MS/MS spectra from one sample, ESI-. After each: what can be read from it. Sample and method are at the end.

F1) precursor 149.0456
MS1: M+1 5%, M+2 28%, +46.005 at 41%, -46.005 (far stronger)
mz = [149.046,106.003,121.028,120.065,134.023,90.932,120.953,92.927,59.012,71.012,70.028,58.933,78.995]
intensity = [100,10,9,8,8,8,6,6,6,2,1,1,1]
Best ion formula, uncertain: C6H5N4O-. Estimated probability 0.64. Elutes at 5.5 min. Collision energy 30.
Annotated peaks: 106.003 C4N3O- loss of C2H5N | 149.046 precursor

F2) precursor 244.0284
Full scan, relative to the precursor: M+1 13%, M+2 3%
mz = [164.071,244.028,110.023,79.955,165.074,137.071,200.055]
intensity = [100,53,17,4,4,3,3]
Neutral losses: SO3 to 164.071. Ranked ion formulas (unconfirmed): C9H10NO5S- (score 0.83, explains 70%). If right, neutral C9H11NO5S, [M-H]-. If C9H10NO5S-: assigned ions: 164.071 C9H10NO2-, 110.023 C5H4NO2-. Elutes at 5.6 min. Collision energy 30.

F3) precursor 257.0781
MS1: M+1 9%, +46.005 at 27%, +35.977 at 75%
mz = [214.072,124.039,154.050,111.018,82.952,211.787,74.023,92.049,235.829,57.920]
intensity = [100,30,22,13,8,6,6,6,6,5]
Best ion formula, uncertain: C10H13N2O6-. Estimated probability 0.54. Elutes at 5.6 min. Collision energy 30.
Ranked candidates for C10H14N2O6 [M-H]-: 0.39 O=c1ccn(C2CC(O)C(O)C(CO)O2)c(=O)[nH]1 | 0.61 not listed
Annotated peaks: 74.023 C2H4NO2- loss of C8H9NO4 | 92.049 C6H6N- loss of C4H7NO6 | 111.018 C4H3N2O2- loss of C6H10O4 | 124.039 C6H6NO2- loss of C4H7NO4 | 154.050 C7H8NO3- loss of C3H5NO3 | 214.072 C9H12NO5- loss of HNCO

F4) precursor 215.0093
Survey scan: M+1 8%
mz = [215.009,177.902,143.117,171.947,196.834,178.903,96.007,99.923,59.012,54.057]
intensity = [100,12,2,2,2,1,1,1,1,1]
Reads as inorganic or metal-containing ion. Estimated probability 0.80. Elutes at 5.6 min. Collision energy 30.

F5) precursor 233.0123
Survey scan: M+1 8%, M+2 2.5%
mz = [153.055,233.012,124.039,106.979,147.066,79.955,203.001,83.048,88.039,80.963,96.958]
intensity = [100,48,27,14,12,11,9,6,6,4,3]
C8H9O6S-; most likely C8H10O6S as [M-H]-. No structure assigned. Class: Organic sulfuric acids and derivatives. Estimated probability 0.73. Elutes at 5.6 min. Collision energy 30.
Ranked candidates for C8H10O6S [M-H]-: 0.12 Hydroxytyrosol 3'-sulfate, O=S(=O)(O)Oc1cc(CCO)ccc1O | 0.07 Hydroxy Tyrosol 4-Sulfate, O=S(=O)(O)Oc1ccc(CCO)cc1O | 0.04 2-(3,5-Dihydroxyphenyl)ethanol sulfate, O=S(=O)(O)Oc1cc(O)cc(CCO)c1 | 0.77 not listed
Annotated peaks: 80.963 HO3S- loss of C8H8O3 | 83.048 C5H7O- loss of C3H2O5S | 106.979 C2H3O3S- loss of C6H6O3 | 153.055 C8H9O3- loss of SO3 | 203.001 C7H7O5S- loss of CH2O | 233.012 precursor

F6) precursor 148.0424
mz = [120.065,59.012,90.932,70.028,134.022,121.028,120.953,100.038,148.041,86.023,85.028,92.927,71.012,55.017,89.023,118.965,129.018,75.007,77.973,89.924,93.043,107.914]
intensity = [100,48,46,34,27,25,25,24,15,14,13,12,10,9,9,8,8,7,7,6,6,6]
Neutral losses: CH4S to 100.038. By mass alone: 86.023 C3H4NO2-, 71.012 C3H3O2-, 70.028 C3H4NO-, 59.012 C2H3O2-, 55.017 C3H3O-. Elutes at 5.5 min. Collision energy 30.

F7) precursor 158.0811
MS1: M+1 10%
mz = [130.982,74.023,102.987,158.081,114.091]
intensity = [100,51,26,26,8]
C7H12NO3-; most likely C7H13NO3 as [M-H]-. No structure assigned. Some main peaks are unassigned, so the spectrum may be mixed. Elutes at 5.6 min. Collision energy 30.

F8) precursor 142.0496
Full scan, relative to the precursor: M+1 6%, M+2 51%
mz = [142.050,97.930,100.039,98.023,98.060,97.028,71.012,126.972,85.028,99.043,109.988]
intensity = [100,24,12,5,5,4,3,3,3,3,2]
Best ion formula, uncertain: C6H8NO3-. Estimated probability 0.86. Elutes at 5.6 min. Collision energy 30.
Annotated peaks: 71.012 C3H3O2- loss of C3H5NO | 85.028 C4H5O2- loss of C2H3NO | 97.028 C5H5O2- loss of CH3NO | 98.023 C4H4NO2- loss of C2H4O | 98.060 C5H8NO- loss of CO2 | 99.043 C5H7O2- loss of HNCO | 100.039 C4H6NO2- loss of C2H2O | 142.050 precursor

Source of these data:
Sample origin: Mus musculus
Mass spectrometer: Thermo Q Exactive Orbitrap
This injection: treatment: unilateral ischemia-reperfusion (UIR); material: kidney; time: day 21 after surgery; strain: C57BL/6; method: negative mode; surgery: UIR
Data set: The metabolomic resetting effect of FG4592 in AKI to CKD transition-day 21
